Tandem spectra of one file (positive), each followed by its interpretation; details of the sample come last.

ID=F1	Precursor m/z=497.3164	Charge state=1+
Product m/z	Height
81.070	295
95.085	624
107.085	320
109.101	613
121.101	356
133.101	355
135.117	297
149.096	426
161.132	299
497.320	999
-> By mass alone: 161.132 C12H17+, 149.096 C10H13O+, 135.117 C10H15+, 133.101 C10H13+, 109.101 C8H13+, 107.085 C8H11+, 95.085 C7H11+, 81.070 C6H9+. Tentative formulas, best first: C33H41N2O2+ 0.11. Observed at 276 s.

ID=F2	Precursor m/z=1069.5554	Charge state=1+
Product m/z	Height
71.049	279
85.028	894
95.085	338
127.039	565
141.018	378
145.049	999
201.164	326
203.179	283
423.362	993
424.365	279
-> [M+H]+ of C54H84O21; probably Soyasaponin bg, CC1=C(O)C(=O)CC(OC2CC(C)(C)CC3C4=CCC5C6(C)CCC(OC7OC(C(=O)O)C(O)C(O)C7OC7OC(CO)C(O)C(O)C7OC7OC(C)C(O)C(O)C7O)C(C)(CO)C6CCC5(C)C4(C)CCC23C)O1 or a near isomer. Observed at 277 s.
Peak formulas, by exact mass: 423.362 C30H47O+ | 203.179 C15H23+ | 201.164 C15H21+ | 145.049 C6H9O4+ | 141.018 C6H5O4+ | 127.039 C6H7O3+ | 95.085 C7H11+ | 85.028 C4H5O2+ | 71.049 C4H7O+
Chance of each structure: Soyasaponin bg, CC1=C(O)C(=O)CC(OC2CC(C)(C)CC3C4=CCC5C6(C)CCC(OC7OC(C(=O)O)C(O)C(O)C7OC7OC(CO)C(O)C(O)C7OC7OC(C)C(O)C(O)C7O)C(C)(CO)C6CCC5(C)C4(C)CCC23C)O1 as [M+H]+: 21% | Primulic acid, CC1OC(OC2C(OC3CCC4(C)C(CCC5(C)C4CC=C4C6CC(C)(C)CCC6(CO)C(O)CC45C)C3(C)C)OC(C(=O)O)C(OC3OC(COC4OC(CO)C(O)C(O)C4O)C(O)C(O)C3O)C2O)C(O)C(O)C1O as [M+H-2H2O]+: 3% | other: 76%

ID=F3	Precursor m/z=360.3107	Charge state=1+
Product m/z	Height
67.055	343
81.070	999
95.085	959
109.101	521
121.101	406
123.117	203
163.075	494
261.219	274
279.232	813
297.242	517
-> Tentative composition C20H42NO4+. Observed at 279 s.
Peak formulas, by exact mass: 297.242 C18H33O3+ (loss of C2H9NO) | 279.232 C18H31O2+ (loss of C2H11NO2) | 123.117 C9H15+ | 109.101 C8H13+ | 95.085 C7H11+ | 81.070 C6H9+ | 67.055 C5H7+

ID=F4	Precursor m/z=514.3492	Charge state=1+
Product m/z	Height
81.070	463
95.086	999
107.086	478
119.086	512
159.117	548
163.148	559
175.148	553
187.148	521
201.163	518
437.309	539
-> By mass alone: 163.148 C12H19+, 159.117 C12H15+, 119.086 C9H11+, 107.086 C8H11+, 95.086 C7H11+, 81.070 C6H9+. Tentative formulas, best first: C31H48NO5+ 0.12; C24H53NO8P+ 0.10. Observed at 280 s.

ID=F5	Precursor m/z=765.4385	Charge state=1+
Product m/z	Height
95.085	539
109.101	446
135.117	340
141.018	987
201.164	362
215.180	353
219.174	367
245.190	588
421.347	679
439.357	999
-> [M+H]+ of C41H64O13; a weak lead is CC1(C)CC(=O)C2(C)CCC3(C)C(=CCC4C5(C)CCC(OC6OC(C(=O)O)C(O)C(O)C6OC6OCC(O)C(O)C6O)C(C)(CO)C5CCC43C)C2C1 or something close to it. Observed at 283 s.
Peak formulas, by exact mass: 439.357 C30H47O2+ | 421.347 C30H45O+ | 245.190 C17H25O+ | 219.174 C15H23O+ | 215.180 C16H23+ | 201.164 C15H21+ | 141.018 C6H5O4+ | 135.117 C10H15+ | 109.101 C8H13+ | 95.085 C7H11+

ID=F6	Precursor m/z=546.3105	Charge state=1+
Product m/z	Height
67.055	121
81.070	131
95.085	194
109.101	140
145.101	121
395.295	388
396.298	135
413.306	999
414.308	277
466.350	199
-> Tentative composition C27H48NO8S+. A better scan would help confirm this. Observed at 283 s.
Peak formulas, by exact mass: 466.350 C27H48NO5+ (loss of SO3) | 413.306 C24H45O3S+ (loss of C3H3NO5) | 145.101 C11H13+ | 109.101 C8H13+ | 95.085 C7H11+ | 81.070 C6H9+ | 67.055 C5H7+

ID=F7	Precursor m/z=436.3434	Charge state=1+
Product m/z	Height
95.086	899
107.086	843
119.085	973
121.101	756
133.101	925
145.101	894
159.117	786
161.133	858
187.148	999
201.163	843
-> Composition C26H46NO4+; not identified further. A better scan would help confirm this. Observed at 285 s.
Peak formulas, by exact mass: 201.163 C15H21+ | 187.148 C14H19+ | 161.133 C12H17+ | 159.117 C12H15+ | 145.101 C11H13+ | 133.101 C10H13+ | 119.085 C9H11+ | 107.086 C8H11+ | 95.086 C7H11+

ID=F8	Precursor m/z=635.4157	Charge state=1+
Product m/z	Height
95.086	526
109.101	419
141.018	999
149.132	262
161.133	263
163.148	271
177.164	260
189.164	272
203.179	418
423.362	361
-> Ion C36H59O9+, likely [M+H]+ of C36H58O9; structure open. Observed at 286 s.
Peak formulas, by exact mass: 423.362 C30H47O+ | 203.179 C15H23+ | 189.164 C14H21+ | 177.164 C13H21+ | 163.148 C12H19+ | 161.133 C12H17+ | 149.132 C11H17+ | 141.018 C6H5O4+ | 109.101 C8H13+ | 95.086 C7H11+
Chance of each structure for C36H58O9 [M+H]+: soyasapogenol B 3-O-beta-glucuronide, CC1(C)CC(O)C2(C)CCC3(C)C(=CCC4C5(C)CCC(OC6OC(C(=O)O)C(O)C(O)C6O)C(C)(CO)C5CCC43C)C2C1: 17% | other: 83%

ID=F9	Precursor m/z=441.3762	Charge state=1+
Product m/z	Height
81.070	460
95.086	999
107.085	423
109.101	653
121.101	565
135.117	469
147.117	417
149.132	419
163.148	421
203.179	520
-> By mass alone: 163.148 C12H19+, 149.132 C11H17+, 147.117 C11H15+, 135.117 C10H15+, 109.101 C8H13+, 107.085 C8H11+, 95.086 C7H11+, 81.070 C6H9+. Tentative formulas, best first: C27H53O2S+ 0.45. Observed at 287 s.

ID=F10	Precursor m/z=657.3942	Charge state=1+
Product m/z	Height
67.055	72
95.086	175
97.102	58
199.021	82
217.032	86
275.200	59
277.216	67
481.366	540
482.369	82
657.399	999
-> Ion C36H58NaO9+, likely [M+Na]+ of C36H58O9; structure open. A better scan would help confirm this. Observed at 287 s.
Peak formulas, by exact mass: 657.399 C36H58NaO9+ precursor | 277.216 C18H29O2+ | 217.032 C6H10NaO7+ | 199.021 C6H8NaO6+ | 97.102 C7H13+ | 95.086 C7H11+ | 67.055 C5H7+
Chance of each structure for C36H58O9 [M+Na]+: soyasapogenol B 3-O-beta-glucuronide, CC1(C)CC(O)C2(C)CCC3(C)C(=CCC4C5(C)CCC(OC6OC(C(=O)O)C(O)C(O)C6O)C(C)(CO)C5CCC43C)C2C1: 12% | other: 88%

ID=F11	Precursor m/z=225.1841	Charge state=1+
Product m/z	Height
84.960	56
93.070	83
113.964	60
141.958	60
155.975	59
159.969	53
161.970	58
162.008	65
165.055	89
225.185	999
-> Ion C14H25O2+, likely [M+H]+ of C14H24O2; structure open. Observed at 287 s.

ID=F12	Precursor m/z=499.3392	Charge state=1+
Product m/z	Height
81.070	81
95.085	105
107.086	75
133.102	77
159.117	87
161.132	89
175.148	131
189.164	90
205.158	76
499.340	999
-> Ion C29H48NaO5+, likely [M+Na]+ of C29H48O5; structure open. Observed at 288 s.
Peak formulas, by exact mass: 499.340 C29H48NaO5+ precursor | 205.158 C14H21O+ | 189.164 C14H21+ | 175.148 C13H19+ | 161.132 C12H17+ | 159.117 C12H15+ | 133.102 C10H13+ | 107.086 C8H11+ | 95.085 C7H11+ | 81.070 C6H9+
Chance of each structure for C29H48O5 [M+Na]+: CCC1(O)C2C(CC3C4CCC5CC(O)CCC5(C)C4C(O)CC32C)OC12CC(C)C(C)(C)O2: 11% | CCC1(CC)CCC2(OC3CC4C5CCC6CC(O)CCC6(C)C5C(O)CC4(C)C3C2(C)O)O1: 6% | other: 83%

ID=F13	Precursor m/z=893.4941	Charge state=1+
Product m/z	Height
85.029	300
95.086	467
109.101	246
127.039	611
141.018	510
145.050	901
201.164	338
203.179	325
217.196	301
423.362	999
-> Tentative composition C47H73O16+. A better scan would help confirm this. Observed at 290 s.
Peak formulas, by exact mass: 423.362 C30H47O+ | 217.196 C16H25+ | 203.179 C15H23+ | 201.164 C15H21+ | 145.050 C6H9O4+ | 141.018 C6H5O4+ | 127.039 C6H7O3+ | 109.101 C8H13+ | 95.086 C7H11+ | 85.029 C4H5O2+

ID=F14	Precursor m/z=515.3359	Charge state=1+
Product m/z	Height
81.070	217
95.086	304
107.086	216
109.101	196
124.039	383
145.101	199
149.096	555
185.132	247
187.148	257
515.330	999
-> By mass alone: 149.096 C10H13O+, 145.101 C11H13+, 109.101 C8H13+, 107.086 C8H11+, 95.086 C7H11+, 81.070 C6H9+. Observed at 290 s.

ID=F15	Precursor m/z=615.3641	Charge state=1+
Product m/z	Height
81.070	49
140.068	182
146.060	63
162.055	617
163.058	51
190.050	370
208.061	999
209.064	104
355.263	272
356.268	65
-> Tentative composition C34H51N2O8+. Likely class: Steroids and steroid derivatives. Observed at 291 s.
Peak formulas, by exact mass: 355.263 C24H35O2+ | 208.061 C10H10NO4+ | 190.050 C10H8NO3+ | 162.055 C9H8NO2+ | 146.060 C9H8NO+ | 81.070 C6H9+

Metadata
Source: Mus musculus
MS platform: Q Exactive
Preparation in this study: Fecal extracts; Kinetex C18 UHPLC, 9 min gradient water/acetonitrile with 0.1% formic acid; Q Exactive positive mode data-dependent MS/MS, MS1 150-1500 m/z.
Strain: C57BL/6N
Method: C18 UHPLC, Q Exactive, positive mode
Material: feces
Dataset: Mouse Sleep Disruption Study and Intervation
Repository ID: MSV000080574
